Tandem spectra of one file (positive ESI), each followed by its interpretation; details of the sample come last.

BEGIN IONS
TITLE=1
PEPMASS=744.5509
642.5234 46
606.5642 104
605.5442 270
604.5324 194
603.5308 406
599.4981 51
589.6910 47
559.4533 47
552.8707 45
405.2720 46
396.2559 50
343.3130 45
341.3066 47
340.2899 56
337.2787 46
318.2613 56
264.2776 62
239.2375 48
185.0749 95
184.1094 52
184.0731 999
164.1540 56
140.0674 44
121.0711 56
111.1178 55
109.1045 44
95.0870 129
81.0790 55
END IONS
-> Best ion formula, uncertain: C41H79NO8P+. Class: Glycerophospholipids. (p = 0.80). Elutes at 502 s.
Annotated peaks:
- m/z 642.5234 C37H73NO5P+
- m/z 341.3066 C21H41O3+
- m/z 239.2375 C16H31O+
- m/z 184.1094 C6H19NO3P+
- m/z 184.0731 C5H15NO4P+

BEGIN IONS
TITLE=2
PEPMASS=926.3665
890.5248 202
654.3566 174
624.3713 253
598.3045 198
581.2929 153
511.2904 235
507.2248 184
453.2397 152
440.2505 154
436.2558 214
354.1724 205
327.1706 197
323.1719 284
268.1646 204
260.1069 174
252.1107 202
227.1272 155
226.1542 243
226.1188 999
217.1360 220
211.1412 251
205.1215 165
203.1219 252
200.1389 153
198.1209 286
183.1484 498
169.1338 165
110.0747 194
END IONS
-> Low-mass fragments fit 169.1338 C9H17N2O+. Elutes at 312 s.

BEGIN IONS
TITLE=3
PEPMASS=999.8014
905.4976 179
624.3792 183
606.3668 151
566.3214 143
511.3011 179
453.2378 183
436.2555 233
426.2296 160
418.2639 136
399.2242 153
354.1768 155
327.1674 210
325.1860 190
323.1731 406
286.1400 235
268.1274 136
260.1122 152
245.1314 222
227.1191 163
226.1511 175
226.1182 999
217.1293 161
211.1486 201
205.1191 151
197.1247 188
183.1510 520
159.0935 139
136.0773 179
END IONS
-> Best ion formula, uncertain: C63H108NaO7+. Some main peaks are unassigned, so the spectrum may be mixed. Elutes at 317 s.

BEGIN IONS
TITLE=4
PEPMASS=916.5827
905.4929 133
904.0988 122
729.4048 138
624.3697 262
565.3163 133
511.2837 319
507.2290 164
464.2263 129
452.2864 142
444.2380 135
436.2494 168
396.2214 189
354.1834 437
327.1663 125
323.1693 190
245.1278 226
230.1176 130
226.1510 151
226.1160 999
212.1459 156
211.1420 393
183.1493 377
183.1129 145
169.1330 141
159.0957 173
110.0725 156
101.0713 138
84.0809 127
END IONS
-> Low-mass fragments fit 101.0713 C4H9N2O+, 84.0809 C5H10N+. Elutes at 300 s.

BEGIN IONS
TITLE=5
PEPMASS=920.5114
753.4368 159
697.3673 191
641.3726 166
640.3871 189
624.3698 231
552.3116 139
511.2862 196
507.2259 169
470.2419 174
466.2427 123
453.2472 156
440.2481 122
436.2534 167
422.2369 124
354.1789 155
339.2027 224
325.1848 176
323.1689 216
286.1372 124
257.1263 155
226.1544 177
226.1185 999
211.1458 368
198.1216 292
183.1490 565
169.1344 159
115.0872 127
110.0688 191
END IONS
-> Low-mass fragments fit 115.0872 C5H11N2O+. Elutes at 311 s.

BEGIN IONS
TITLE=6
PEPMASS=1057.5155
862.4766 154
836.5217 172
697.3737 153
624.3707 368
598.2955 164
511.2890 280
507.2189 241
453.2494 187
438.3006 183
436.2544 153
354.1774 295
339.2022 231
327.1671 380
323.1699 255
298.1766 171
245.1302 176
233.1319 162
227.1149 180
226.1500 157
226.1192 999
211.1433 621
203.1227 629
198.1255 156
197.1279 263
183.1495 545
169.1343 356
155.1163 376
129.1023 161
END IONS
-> Low-mass fragments fit 169.1343 C9H17N2O+, 129.1023 C6H13N2O+. Elutes at 313 s.

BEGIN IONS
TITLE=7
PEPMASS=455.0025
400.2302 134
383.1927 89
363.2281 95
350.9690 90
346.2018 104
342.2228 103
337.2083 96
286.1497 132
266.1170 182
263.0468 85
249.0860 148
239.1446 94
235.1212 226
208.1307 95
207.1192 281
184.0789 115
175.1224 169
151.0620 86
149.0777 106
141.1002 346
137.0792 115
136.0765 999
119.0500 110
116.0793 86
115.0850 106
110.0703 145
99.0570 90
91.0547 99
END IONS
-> Low-mass fragments fit 136.0765 C8H10NO+, 91.0547 C7H7+. Commonly read as 136.0765 (tyrosine immonium), though other structures fit. Elutes at 169 s.

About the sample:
Organism or sample type: Homo sapiens
MS platform: maXis
Study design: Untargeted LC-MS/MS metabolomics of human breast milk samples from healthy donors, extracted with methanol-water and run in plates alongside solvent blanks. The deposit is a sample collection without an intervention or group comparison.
Method: positive ESI, C18 RP-UPLC, maXis Impact, 5 uL injection
Extract: methanol-water (4:1)
Clinical group: healthy
Material: breast milk
MassIVE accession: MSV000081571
